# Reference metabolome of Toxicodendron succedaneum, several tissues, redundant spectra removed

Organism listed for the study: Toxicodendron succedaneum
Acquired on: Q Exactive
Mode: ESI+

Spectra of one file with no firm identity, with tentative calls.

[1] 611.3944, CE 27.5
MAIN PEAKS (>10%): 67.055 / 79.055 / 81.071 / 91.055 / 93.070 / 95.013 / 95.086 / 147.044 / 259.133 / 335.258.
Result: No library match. Formula: undetermined. Fragments with one fitting formula: 95.086 C7H11+, 95.013 C5H3O2+, 93.070 C7H9+, 91.055 C7H7+. Possible markers: 91.055 (benzyl or tropylium).

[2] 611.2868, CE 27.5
MAIN PEAKS (>10%): 551.266 [C33H35N4O4+ (C2H4O2 lost)] / 611.287 [C35H39N4O6+ (precursor)]. OTHER PEAKS (<10%): 67.055 [C5H7+] / 79.055 [C6H7+] / 81.071 [C6H9+] / 433.201 [C27H29O5+] / 449.195 [C25H27N3O5+•] / 464.221 / 465.230 [C29H29N4O2+] / 521.257.
Result: Likely formula C35H38N4O6 ([M+H]+, ion C35H39N4O6+). Likely class: Tetrapyrroles and derivatives.

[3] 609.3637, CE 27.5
MAIN PEAKS (>10%): 67.055 [C5H7+] / 79.055 [C6H7+] / 81.034 [C5H5O+] / 81.071 [C6H9+] / 91.055 [C7H7+] / 109.102 [C8H13+] / 193.123 [C12H17O2+] / 211.133 [C12H19O3+] / 439.269 [C24H39O7+] / 609.363 [C33H53O10+ (precursor)].
Result: Ion formula probably C33H53O10+.

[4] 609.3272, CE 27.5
MAIN PEAKS (>10%): 67.055 [C5H7+] / 79.055 [C6H7+] / 81.034 [C5H5O+] / 81.071 [C6H9+] / 91.055 [C7H7+] / 93.070 [C7H9+] / 95.050 [C6H7O+] / 107.086 [C8H11+] / 211.133 [C12H19O3+] / 609.325 [C32H49O11+ (precursor)].
Result: Ion formula probably C32H49O11+.

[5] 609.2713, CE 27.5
MAIN PEAKS (>10%): 67.055 [C5H7+] / 609.270 [C35H37N4O6+ (precursor)]. OTHER PEAKS (<10%): 79.055 [C6H7+] / 81.071 [C6H9+] / 91.055 [C7H7+] / 93.071 [C7H9+] / 433.202 / 519.239 [C32H31N4O3+ (C3H6O3 lost)] / 549.247 / 591.260 [C35H35N4O5+ (H2O lost)].
Result: Ion formula probably C35H37N4O6+.

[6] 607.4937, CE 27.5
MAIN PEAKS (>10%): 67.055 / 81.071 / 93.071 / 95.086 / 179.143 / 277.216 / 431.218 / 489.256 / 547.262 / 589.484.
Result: Ion formula probably C37H67O6+.

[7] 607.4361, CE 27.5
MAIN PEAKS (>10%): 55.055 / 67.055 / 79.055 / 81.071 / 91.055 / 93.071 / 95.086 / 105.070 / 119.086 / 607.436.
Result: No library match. Formula: undetermined. Fragments with one fitting formula: 119.086 C9H11+, 105.070 C8H9+, 95.086 C7H11+, 93.071 C7H9+, 91.055 C7H7+. Possible markers: 91.055 (benzyl or tropylium).

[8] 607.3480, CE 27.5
MAIN PEAKS (>10%): 67.055 [C5H7+] / 79.055 [C6H7+] / 81.034 [C5H5O+] / 81.071 [C6H9+] / 91.055 [C7H7+] / 93.070 [C7H9+] / 95.086 [C7H11+] / 105.070 [C8H9+] / 107.086 [C8H11+] / 607.348 [C33H51O10+ (precursor)].
Result: Ion formula probably C33H51O10+.

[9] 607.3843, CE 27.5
MAIN PEAKS (>10%): 67.055 [C5H7+] / 79.055 [C6H7+] / 81.034 [C5H5O+] / 81.071 [C6H9+] / 91.055 [C7H7+] / 93.070 [C7H9+] / 95.086 [C7H11+] / 105.070 [C8H9+] / 107.086 [C8H11+] / 109.102 [C8H13+].
Result: Ion formula probably C34H55O9+.

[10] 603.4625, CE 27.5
MAIN PEAKS (>10%): 55.055 [C4H7+] / 57.071 [C4H9+] / 67.055 [C5H7+] / 69.071 [C5H9+] / 71.086 [C5H11+] / 81.071 [C6H9+] / 95.086 [C7H11+] / 273.185 [C18H25O2+] / 291.196 [C18H27O3+] / 603.462 [C37H63O6+ (precursor)].
Result: Likely formula C37H66O8 ([M+H-2H2O]+, ion C37H63O6+).

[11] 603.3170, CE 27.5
MAIN PEAKS (>10%): 67.055 [C5H7+] / 79.055 [C6H7+] / 81.034 [C5H5O+] / 81.071 [C6H9+] / 91.055 [C7H7+] / 95.050 [C6H7O+] / 105.070 [C8H9+] / 301.144 [C18H21O4+] / 585.306 [C33H45O9+ (H2O lost)] / 603.317 [C33H47O10+ (precursor)].
Result: Ion formula probably C33H47O10+.

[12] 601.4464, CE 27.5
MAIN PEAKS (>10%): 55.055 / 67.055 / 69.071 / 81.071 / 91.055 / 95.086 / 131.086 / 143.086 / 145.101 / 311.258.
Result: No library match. Formula: undetermined. Fragments with one fitting formula: 145.101 C11H13+, 143.086 C11H11+, 131.086 C10H11+, 95.086 C7H11+, 91.055 C7H7+. Possible markers: 91.055 (benzyl or tropylium).

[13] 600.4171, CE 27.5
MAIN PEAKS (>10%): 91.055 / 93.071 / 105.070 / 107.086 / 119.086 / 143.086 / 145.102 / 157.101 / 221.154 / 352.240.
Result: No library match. Ranked ion formulas (unconfirmed): C36H59NO4P+ (score 0.09, explains 100%). Fragments with one fitting formula: 157.101 C12H13+, 145.102 C11H13+, 143.086 C11H11+, 119.086 C9H11+, 107.086 C8H11+, 105.070 C8H9+, 93.071 C7H9+, 91.055 C7H7+. Possible markers: 91.055 (benzyl or tropylium).

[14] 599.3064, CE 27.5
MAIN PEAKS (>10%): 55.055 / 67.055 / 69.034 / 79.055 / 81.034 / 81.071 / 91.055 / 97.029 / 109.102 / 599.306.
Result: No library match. Formula: undetermined. Fragments with one fitting formula: 109.102 C8H13+, 97.029 C5H5O2+, 91.055 C7H7+. Possible markers: 91.055 (benzyl or tropylium).

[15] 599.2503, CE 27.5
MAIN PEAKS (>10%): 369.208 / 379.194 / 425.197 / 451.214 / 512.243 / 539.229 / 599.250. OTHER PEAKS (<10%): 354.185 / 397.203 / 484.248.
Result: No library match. Ranked ion formulas (unconfirmed): C33H35N4O7+ (score 0.60, explains 93%). If right, neutral C33H34N4O7, [M+H]+. If C33H35N4O7+: assigned ions: 539.229 C31H31N4O5+, 451.214 C28H27N4O2+, 354.185 C25H24NO+. Losses from the precursor: C2H4O2 to 539.229.

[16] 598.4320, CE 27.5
MAIN PEAKS (>10%): 67.055 [C5H7+] / 79.055 [C6H7+] / 81.071 [C6H9+] / 91.055 [C7H7+] / 93.071 [C7H9+] / 95.086 [C7H11+] / 107.086 [C8H11+] / 149.133 [C11H17+] / 269.175 [C15H25O4+] / 463.306.
Result: Likely formula C33H56O8 ([M+NH4]+, ion C33H60NO8+).

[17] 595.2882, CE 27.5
MAIN PEAKS (>10%): 67.055 [C5H7+] / 79.055 [C6H7+] / 81.034 [C5H5O+] / 81.071 [C6H9+] / 91.055 [C7H7+] / 93.071 [C7H9+] / 95.086 [C7H11+] / 98.985 [H4O4P+] / 109.102 [C8H13+] / 335.258 [C21H35O3+].
Result: Tentatively the lipid LPI 18:3 (C27H47O12P, [M+H]+).

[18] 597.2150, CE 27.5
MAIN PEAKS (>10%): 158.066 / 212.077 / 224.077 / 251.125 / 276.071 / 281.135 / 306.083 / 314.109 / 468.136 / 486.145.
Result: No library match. Formula: undetermined.

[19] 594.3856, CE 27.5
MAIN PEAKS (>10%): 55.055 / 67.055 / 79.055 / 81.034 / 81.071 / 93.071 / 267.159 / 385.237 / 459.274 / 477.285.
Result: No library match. Formula: undetermined. Fragments with one fitting formula: 93.071 C7H9+.

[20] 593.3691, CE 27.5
MAIN PEAKS (>10%): 55.055 [C4H7+] / 67.055 [C5H7+] / 79.055 [C6H7+] / 81.034 [C5H5O+] / 81.071 [C6H9+] / 91.055 [C7H7+] / 93.071 [C7H9+] / 95.086 [C7H11+] / 105.070 [C8H9+] / 107.086 [C8H11+].
Result: Ion formula probably C33H53O9+.

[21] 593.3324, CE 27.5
MAIN PEAKS (>10%): 85.029 [C4H5O2+] / 95.086 [C7H11+] / 119.086 [C9H11+] / 123.117 [C9H15+] / 147.117 [C11H15+] / 189.128 [C13H17O+] / 207.138 [C13H19O2+] / 333.170 [C19H25O5+] / 351.181 [C19H27O6+] / 369.191 [C19H29O7+].
Result: Ion formula probably C32H49O10+.

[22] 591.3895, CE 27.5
MAIN PEAKS (>10%): 55.055 [C4H7+] / 67.055 [C5H7+] / 79.055 [C6H7+] / 81.071 [C6H9+] / 91.055 [C7H7+] / 93.071 [C7H9+] / 95.086 [C7H11+] / 105.070 [C8H9+] / 107.086 [C8H11+] / 119.086 [C9H11+].
Result: Likely formula C34H54O8 ([M+H]+, ion C34H55O8+).

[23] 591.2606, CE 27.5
MAIN PEAKS (>10%): 487.250 / 531.239 [C33H31N4O3+ (C2H4O2 lost)] / 591.260 [C35H35N4O5+ (precursor)]. OTHER PEAKS (<10%): 415.192 / 429.209 [C29H25N4+] / 430.216 [C31H28NO+] / 444.237 / 445.244 / 473.235 [C31H29N4O+] / 532.247 [C33H32N4O3+•].
Result: Ion formula probably C35H35N4O5+.
Ranked candidates for C35H34N4O5 [M+H]+: 7% C=CC1=C(C)C2=NC1=CC1=NC(=Cc3[nH]c(c(=C(O)CC(=O)OC)c3C)=CC3=NC(=C2)C(C)=C3CCC(=O)O)C(C=C)=C1C; 5% C=Cc1c(C)c2cc3nc(c4c5nc(cc6[nH]c(cc1[nH]2)c(C)c6CC)C(C)=C5C(=O)OC(=O)C4)C1(CC1CC(=O)O)C3C; 88% other

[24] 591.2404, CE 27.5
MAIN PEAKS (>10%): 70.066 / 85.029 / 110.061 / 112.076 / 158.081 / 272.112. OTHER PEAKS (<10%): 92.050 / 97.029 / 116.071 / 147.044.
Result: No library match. Formula: undetermined. Fragments with one fitting formula: 158.081 C7H12NO3+, 112.076 C6H10NO+, 110.061 C6H8NO+.

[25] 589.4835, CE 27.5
MAIN PEAKS (>10%): 57.071 [C4H9+] / 67.055 [C5H7+] / 71.086 [C5H11+] / 81.071 [C6H9+] / 95.086 [C7H11+] / 105.070 [C8H9+] / 119.086 [C9H11+] / 259.206 [C18H27O+] / 313.274 [C19H37O3+] / 589.484 [C37H65O5+ (precursor)].
Result: Likely formula C37H64O5 ([M+H]+, ion C37H65O5+). Likely class: Glycerolipids.

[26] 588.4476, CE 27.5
MAIN PEAKS (>10%): 57.071 [C4H9+] / 67.055 [C5H7+] / 69.071 [C5H9+] / 79.055 [C6H7+] / 81.034 [C5H5O+] / 81.070 [C6H9+] / 95.086 [C7H11+] / 267.159 [C15H23O4+] / 311.258 [C19H35O3+] / 503.373 [C31H51O5+ (CH11NO3 lost)].
Result: Likely formula C32H58O8 ([M+NH4]+, ion C32H62NO8+).

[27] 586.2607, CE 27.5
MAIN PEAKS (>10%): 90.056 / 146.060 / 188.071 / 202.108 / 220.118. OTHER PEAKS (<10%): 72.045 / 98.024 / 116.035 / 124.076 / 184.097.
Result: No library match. Ranked ion formulas (unconfirmed): C26H40N3O12+ (score 0.10, explains 87%). Fragments with one fitting formula: 124.076 C7H10NO+, 116.035 C4H6NO3+, 98.024 C4H4NO2+, 90.056 C3H8NO2+.

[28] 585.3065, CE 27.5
MAIN PEAKS (>10%): 55.055 [C4H7+] / 67.055 [C5H7+] / 79.055 [C6H7+] / 81.034 [C5H5O+] / 81.071 [C6H9+] / 91.055 [C7H7+] / 109.029 [C6H5O2+] / 301.144 [C18H21O4+] / 567.296 [C33H43O8+ (H2O lost)] / 585.306 [C33H45O9+ (precursor)].
Result: Ion formula probably C33H45O9+.

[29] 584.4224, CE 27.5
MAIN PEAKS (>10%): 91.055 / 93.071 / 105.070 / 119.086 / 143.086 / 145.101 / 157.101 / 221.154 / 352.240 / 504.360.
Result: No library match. Formula: undetermined. Fragments with one fitting formula: 157.101 C12H13+, 145.101 C11H13+, 143.086 C11H11+, 119.086 C9H11+, 105.070 C8H9+, 93.071 C7H9+, 91.055 C7H7+. Possible markers: 91.055 (benzyl or tropylium).

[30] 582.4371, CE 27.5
MAIN PEAKS (>10%): 67.055 [C5H7+] / 81.034 [C5H5O+] / 81.071 [C6H9+] / 91.055 [C7H7+] / 95.086 [C7H11+] / 105.070 [C8H9+] / 119.086 [C9H11+] / 211.132 [C12H19O3+] / 337.274 [C21H37O3+] / 547.400 [C33H55O6+ (H2O + NH3 lost)].
Result: Ion formula probably C33H60NO7+.

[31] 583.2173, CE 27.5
MAIN PEAKS (>10%): 93.070 [C7H9+] / 107.086 [C8H11+] / 135.117 [C10H15+] / 287.055 [C15H11O6+] / 299.055 [C16H11O6+] / 327.086 [C18H15O6+] / 421.164 [C25H25O6+]. OTHER PEAKS (<10%): 121.029 [C7H5O2+] / 153.019 [C7H5O4+] / 365.102 [C21H17O6+].
Result: Likely formula C31H34O11 ([M+H]+, ion C31H35O11+).

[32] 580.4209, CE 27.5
MAIN PEAKS (>10%): 67.055 [C5H7+] / 81.071 [C6H9+] / 93.071 [C7H9+] / 95.086 [C7H11+] / 135.117 [C10H15+] / 163.112 [C11H15O+] / 227.128 [C12H19O4+] / 283.154 [C15H23O5+] / 337.274 [C21H37O3+] / 545.385 [C33H53O6+ (H2O + NH3 lost)].
Result: Ion formula probably C33H58NO7+.

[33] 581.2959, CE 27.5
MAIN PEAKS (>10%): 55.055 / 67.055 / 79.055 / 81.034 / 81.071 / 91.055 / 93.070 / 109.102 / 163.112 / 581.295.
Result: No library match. Formula: undetermined. Fragments with one fitting formula: 163.112 C11H15O+, 109.102 C8H13+, 93.070 C7H9+.

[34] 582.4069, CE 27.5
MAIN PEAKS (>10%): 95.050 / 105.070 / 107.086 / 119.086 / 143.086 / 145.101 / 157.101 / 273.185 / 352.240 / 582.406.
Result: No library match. Formula: undetermined. Fragments with one fitting formula: 157.101 C12H13+, 145.101 C11H13+, 143.086 C11H11+, 119.086 C9H11+, 107.086 C8H11+, 105.070 C8H9+, 95.050 C6H7O+.
